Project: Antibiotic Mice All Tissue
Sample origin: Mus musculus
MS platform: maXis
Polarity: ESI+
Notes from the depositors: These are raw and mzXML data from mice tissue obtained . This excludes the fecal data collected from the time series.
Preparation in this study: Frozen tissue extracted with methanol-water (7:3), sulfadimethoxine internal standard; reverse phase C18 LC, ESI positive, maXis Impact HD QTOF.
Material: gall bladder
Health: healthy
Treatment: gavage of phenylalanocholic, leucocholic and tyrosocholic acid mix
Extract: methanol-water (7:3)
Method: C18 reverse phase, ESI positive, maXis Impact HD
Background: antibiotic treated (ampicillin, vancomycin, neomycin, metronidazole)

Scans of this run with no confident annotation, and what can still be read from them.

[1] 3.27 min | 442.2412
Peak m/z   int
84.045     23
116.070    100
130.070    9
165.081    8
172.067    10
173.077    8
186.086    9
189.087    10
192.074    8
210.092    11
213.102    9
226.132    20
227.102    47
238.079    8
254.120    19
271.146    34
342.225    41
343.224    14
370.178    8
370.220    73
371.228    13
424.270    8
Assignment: Small ions: 116.070 C5H10NO2+, 84.045 C4H6NO+. Possible markers: 84.045 (glutamate or glutamine fragment). No formula scored well. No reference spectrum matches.

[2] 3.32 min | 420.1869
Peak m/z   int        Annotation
130.065    19         C9H8N+
131.078    9
132.079    22
136.076    9          C8H10NO+
142.066    7          C10H8N+
144.082    31
159.091    100        C10H11N2+
160.091    14
170.055    7          C6H8N3O3+
182.064    8
184.072    7
187.085    17
199.088    6          C12H11N2O+
203.022    7
203.074    11
204.088    7          C9H10N5O+
216.112    26         C12H14N3O+
245.049    7
245.094    36         C13H13N2O3+
246.091    10         C17H12NO+
270.916    6
393.154    6
Assignment: Best ion formula, uncertain: C19H26N5O6+.
Structure candidates for C19H25N5O6 [M+H]+, most likely first: NC(=O)CCC(NC(=O)C(CO)NC(=O)C(N)Cc1c[nH]c2ccccc12)C(=O)O (0.05); CC(O)C(NC(=O)C(N)Cc1c[nH]c2ccccc12)C(=O)NC(CC(N)=O)C(=O)O (0.05); none of these (0.90)

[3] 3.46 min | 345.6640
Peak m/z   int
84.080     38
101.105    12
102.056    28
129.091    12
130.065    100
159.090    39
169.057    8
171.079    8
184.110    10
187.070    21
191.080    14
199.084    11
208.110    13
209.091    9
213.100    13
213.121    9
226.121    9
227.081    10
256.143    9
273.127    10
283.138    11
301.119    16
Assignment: Small ions: 130.065 C9H8N+, 102.056 C4H8NO2+, 84.080 C5H10N+. Possible markers: 130.065 (indole methylene), 84.080 (lysine or pipecolate immonium). No formula scored well. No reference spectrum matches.

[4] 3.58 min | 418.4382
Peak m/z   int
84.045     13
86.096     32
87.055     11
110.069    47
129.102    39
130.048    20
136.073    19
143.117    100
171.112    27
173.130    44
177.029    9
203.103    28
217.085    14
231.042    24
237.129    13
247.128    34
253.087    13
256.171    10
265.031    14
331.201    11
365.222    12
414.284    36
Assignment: Small ions: 87.055 C3H7N2O+, 86.096 C5H12N+, 84.045 C4H6NO+. Possible markers: 86.096 (leucine or isoleucine immonium). No formula scored well. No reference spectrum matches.

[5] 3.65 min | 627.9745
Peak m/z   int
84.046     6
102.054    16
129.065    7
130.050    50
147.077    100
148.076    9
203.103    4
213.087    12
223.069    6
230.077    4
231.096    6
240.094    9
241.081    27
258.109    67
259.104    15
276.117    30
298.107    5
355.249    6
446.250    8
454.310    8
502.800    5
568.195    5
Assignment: Small ions: 130.050 C5H8NO3+, 102.054 C4H8NO2+. No formula scored well. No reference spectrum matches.

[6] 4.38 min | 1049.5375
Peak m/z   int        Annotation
126.022    12         C2H8NO3S+
371.262    11
460.247    41
462.270    20
464.290    21
478.262    24
479.263    9
480.270    32
481.275    13
496.273    100
497.281    39
498.283    45
512.274    11
514.281    25
516.183    11
516.299    13
518.253    18
518.293    17
520.255    8
536.299    36
537.310    13
538.273    21
Assignment: Best ion formula, uncertain: C52H86N2NaO14S2+. Another ion of the same compound would help confirm this.

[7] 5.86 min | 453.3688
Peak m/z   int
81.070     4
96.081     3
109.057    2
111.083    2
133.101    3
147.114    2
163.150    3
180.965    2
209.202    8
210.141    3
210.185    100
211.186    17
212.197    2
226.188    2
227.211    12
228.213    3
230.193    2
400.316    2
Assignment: Ranked ion formulas (unconfirmed): C26H49N2O4+ (54% of fragment height). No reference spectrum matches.

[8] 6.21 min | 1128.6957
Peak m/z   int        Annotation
104.108    12         C5H14NO+
105.115    4
184.075    3
399.252    3
399.326    6
481.200    3
498.281    4
500.321    4
518.323    100
519.331    45
520.325    7
540.338    4
541.320    3
Assignment: Best ion formula, uncertain: C58H104N3O14P2+. Another ion of the same compound would help confirm this.
